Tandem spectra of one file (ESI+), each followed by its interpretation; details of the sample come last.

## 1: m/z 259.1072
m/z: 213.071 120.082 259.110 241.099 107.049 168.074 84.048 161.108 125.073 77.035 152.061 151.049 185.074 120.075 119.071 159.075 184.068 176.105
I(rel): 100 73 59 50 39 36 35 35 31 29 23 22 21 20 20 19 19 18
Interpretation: Neutral losses: H2O to 241.099. Formula: undetermined. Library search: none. tR 3.1 min.

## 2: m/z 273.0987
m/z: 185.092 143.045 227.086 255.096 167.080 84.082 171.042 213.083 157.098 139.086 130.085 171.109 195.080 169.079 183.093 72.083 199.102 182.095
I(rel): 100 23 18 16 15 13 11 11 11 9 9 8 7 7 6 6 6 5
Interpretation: By mass alone: 143.045 C5H7N2O3+. Formula candidates: C11H18N2O4P+ (score 0.14, explains 63%). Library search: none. tR 3.1 min.

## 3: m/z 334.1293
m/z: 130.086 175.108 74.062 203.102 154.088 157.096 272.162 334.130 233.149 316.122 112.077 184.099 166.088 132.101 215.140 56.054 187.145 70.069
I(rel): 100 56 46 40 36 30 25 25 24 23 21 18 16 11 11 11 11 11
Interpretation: By mass alone: 112.077 C6H10NO+. Formula: undetermined. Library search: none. tR 3.1 min.

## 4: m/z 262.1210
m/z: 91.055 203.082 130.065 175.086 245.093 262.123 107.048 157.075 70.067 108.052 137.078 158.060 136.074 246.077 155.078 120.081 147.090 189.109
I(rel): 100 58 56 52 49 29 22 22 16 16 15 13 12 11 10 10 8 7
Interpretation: By mass alone: 130.065 C9H8N+, 120.081 C8H10N+, 91.055 C7H7+. Formula: undetermined. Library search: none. tR 3.1 min.

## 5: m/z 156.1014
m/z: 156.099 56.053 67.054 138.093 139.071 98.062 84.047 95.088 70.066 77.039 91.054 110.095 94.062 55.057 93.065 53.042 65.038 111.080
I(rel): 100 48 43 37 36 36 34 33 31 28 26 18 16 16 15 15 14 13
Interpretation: Neutral losses: CH3NO to 111.080, CH2O2 to 110.095, C3H9NO2 to 65.038. By mass alone: 70.066 C4H8N+. Formula: undetermined. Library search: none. tR 3.1 min.

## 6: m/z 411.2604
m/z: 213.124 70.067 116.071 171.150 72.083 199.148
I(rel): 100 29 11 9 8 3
assignment: [C10H17N2O3+ (loss of C10H18N2O2)] - [C5H10NO2+] [C9H19N2O+] - -
Interpretation: Likely CC(C)C(N)C(=O)NC(C(=O)N1CCCC1C(=O)N1CCCC1C(=O)O)C(C)C or a close isomer (C20H34N4O5, [M+H]+). Likely class: Polypeptides. tR 3.1 min.
Structure candidates for C20H34N4O5 [M+H]+, most likely first: CC(C)C(N)C(=O)NC(C(=O)N1CCCC1C(=O)N1CCCC1C(=O)O)C(C)C 0.76; something else 0.24

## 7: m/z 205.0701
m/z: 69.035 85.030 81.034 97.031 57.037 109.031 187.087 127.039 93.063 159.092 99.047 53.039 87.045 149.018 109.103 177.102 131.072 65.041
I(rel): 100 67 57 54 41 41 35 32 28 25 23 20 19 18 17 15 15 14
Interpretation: Ion formula probably C8H13O6+. The call may need more than this one scan. Much of the strong signal is not assigned to this ion. tR 3.1 min.

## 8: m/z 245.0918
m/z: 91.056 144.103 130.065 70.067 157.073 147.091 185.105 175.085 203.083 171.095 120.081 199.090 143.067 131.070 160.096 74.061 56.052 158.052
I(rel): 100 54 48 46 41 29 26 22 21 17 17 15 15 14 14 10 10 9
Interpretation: Likely formula C13H12N2O3 ([M+H]+, ion C13H13N2O3+). tR 3.1 min.

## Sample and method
Source given for the study: vinegar
Acquired on: Agilent 5977B,  TripleTOF5600
Material: commercial vinegar
Data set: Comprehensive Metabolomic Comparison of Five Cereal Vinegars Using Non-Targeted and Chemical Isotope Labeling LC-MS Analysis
Tags: GC-MS, LC-MS
